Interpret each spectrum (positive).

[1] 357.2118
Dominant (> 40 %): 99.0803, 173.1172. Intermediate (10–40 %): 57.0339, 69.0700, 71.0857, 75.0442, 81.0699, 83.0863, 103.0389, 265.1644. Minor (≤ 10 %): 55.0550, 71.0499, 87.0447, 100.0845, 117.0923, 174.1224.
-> Tentatively CCC(COCC(O)CO)(COCC(O)CO)COCC(O)CO (C15H32O9, [M+H]+). tR 1.5 min.
Structure candidates for C15H32O9 [M+H]+, most likely first: CCC(COCC(O)CO)(COCC(O)CO)COCC(O)CO 0.54; 3-[5,6-bis(2,3-dihydroxypropoxy)hexoxy]propane-1,2-diol, OCC(O)COCCCCC(COCC(O)CO)OCC(O)CO 0.04; CCC(COC(CO)CO)(COC(CO)CO)COC(CO)CO (in silico) 0.04; not listed 0.38

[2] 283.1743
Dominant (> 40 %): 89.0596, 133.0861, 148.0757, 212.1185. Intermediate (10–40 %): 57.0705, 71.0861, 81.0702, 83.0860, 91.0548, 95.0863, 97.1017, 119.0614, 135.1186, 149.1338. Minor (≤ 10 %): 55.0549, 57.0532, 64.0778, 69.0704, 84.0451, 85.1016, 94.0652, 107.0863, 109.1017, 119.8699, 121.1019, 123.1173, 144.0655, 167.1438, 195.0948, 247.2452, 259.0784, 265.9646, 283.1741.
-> [M+H]+ of C12H26O7, probably Hexaethylene glycol, OCCOCCOCCOCCOCCOCCO. A better scan would help confirm this. tR 1.5 min.
Structure candidates for C12H26O7 [M+H]+, most likely first: Hexaethylene glycol, OCCOCCOCCOCCOCCOCCO 0.78; not listed 0.22

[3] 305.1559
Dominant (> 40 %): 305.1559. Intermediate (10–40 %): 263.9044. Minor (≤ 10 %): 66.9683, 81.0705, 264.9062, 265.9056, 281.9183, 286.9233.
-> Ion formula probably C12H26NaO7+. Another ion of the same compound would help confirm this. tR 1.5 min.

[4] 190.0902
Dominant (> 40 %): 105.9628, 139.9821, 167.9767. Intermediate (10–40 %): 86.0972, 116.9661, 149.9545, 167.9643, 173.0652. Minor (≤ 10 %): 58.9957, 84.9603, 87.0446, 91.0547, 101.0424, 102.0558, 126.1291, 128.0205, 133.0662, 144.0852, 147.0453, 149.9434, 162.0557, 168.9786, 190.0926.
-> Ion C8H16NO2S+, likely [M+H]+ of C8H15NO2S; structure open. Much of the strong signal is not assigned to this ion. tR 1.5 min.

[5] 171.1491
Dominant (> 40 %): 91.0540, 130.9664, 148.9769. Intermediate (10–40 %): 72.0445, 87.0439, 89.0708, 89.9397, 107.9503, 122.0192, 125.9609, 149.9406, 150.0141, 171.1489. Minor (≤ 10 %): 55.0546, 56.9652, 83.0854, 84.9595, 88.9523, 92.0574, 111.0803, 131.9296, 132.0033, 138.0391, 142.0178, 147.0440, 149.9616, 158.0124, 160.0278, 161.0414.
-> Composition C9H19N2O+; not identified further. Much of the strong signal is not assigned to this ion. tR 1.5 min.

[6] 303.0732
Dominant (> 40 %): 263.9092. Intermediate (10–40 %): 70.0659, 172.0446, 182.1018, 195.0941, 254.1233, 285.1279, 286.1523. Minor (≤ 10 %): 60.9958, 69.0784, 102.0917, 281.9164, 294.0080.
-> Ion formula probably C13H16KN2O4+. Another ion of the same compound would help confirm this. Much of the strong signal is not assigned to this ion. tR 1.5 min.

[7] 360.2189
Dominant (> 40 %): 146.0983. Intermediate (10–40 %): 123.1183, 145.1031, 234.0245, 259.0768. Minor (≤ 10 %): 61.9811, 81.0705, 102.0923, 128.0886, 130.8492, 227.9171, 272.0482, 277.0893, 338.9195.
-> By mass alone: 102.0923 C5H12NO+, 81.0705 C6H9+. tR 1.5 min.

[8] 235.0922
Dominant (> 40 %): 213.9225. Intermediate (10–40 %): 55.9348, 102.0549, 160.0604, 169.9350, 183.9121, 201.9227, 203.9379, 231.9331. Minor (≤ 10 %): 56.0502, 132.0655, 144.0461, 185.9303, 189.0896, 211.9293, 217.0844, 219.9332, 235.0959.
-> Ion formula probably C11H16NaO4+. A better scan would help confirm this. Much of the strong signal is not assigned to this ion. tR 1.5 min.

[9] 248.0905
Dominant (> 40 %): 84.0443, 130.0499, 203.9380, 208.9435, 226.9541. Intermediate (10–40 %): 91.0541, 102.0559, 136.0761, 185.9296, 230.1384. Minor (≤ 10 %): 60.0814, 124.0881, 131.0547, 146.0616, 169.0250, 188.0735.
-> Ion formula probably C13H14NO4+. tR 1.5 min.
Structure candidates, most likely first: N-Phenylacetylglutamic acid, O=C(O)CCC(NC(=O)Cc1ccccc1)C(=O)O as [M+H-H2O]+ 0.30; 5-oxo-1-(2-phenylacetyl)pyrrolidine-2-carboxylic acid, O=C(O)C1CCC(=O)N1C(=O)Cc1ccccc1 as [M+H]+ 0.05; not listed 0.65

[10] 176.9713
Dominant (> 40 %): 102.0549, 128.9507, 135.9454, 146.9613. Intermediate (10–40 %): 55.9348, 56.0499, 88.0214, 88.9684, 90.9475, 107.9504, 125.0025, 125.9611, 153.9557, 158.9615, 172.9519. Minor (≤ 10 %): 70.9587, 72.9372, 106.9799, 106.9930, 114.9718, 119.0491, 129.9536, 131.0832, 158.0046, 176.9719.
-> Reads as inorganic or metal-containing ion. tR 1.5 min.

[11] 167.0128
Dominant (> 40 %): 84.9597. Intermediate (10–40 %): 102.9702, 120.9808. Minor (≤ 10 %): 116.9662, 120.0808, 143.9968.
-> Reads as inorganic or metal-containing ion. tR 1.5 min.

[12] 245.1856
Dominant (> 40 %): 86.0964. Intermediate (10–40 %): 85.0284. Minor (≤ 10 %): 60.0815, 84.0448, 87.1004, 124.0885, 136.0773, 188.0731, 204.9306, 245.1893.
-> Fragments: 86.0964 C5H12N+, 85.0284 C4H5O2+, 84.0448 C4H6NO+, 60.0815 C3H10N+. Tentatively Leucylleucine, CC(C)CC(N)C(=O)NC(CC(C)C)C(=O)O or a related isomer (C12H24N2O3, [M+H]+). tR 1.6 min.
Structure candidates for C12H24N2O3 [M+H]+, most likely first: Leucylleucine, CC(C)CC(N)C(=O)NC(CC(C)C)C(=O)O 0.54; H-Leu-Ile-OH, CCC(C)C(NC(=O)C(N)CC(C)C)C(=O)O 0.05; H-Ile-Leu-OH, CCC(C)C(N)C(=O)NC(CC(C)C)C(=O)O 0.04; Isoleucylisoleucine, CCC(C)C(N)C(=O)NC(C(=O)O)C(C)CC 0.03; not listed 0.34

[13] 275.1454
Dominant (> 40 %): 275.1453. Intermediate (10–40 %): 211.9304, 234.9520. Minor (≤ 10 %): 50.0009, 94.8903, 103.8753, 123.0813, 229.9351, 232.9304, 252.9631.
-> Reads as inorganic or metal-containing ion. A better scan would help confirm this. tR 1.6 min.

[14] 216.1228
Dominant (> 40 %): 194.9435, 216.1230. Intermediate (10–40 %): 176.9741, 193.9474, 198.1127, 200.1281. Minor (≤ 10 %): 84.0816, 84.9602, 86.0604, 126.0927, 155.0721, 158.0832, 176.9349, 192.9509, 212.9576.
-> Neutral losses: H2O to 198.1127. Ion formula probably C10H18NO4+. A better scan would help confirm this. Much of the strong signal is not assigned to this ion. tR 1.6 min.

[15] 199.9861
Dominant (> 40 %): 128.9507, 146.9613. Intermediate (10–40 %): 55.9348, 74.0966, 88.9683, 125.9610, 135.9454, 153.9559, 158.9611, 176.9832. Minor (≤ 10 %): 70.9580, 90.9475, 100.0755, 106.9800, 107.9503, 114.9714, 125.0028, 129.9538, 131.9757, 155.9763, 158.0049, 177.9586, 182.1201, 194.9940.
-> Reads as inorganic or metal-containing ion. tR 1.6 min.

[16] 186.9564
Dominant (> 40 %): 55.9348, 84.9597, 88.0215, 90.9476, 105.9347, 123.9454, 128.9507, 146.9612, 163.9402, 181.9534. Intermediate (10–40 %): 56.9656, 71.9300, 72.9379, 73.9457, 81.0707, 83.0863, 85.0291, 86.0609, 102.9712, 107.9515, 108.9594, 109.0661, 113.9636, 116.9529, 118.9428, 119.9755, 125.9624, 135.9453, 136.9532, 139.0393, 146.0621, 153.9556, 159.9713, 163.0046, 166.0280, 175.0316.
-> Reads as inorganic or metal-containing ion. tR 1.6 min.

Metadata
Sample origin: Homo sapiens
Instrument: Q Exactive
Preparation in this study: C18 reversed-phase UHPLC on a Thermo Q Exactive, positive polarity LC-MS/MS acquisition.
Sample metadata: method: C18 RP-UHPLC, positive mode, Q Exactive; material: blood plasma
Data set: ONR HumanStudy
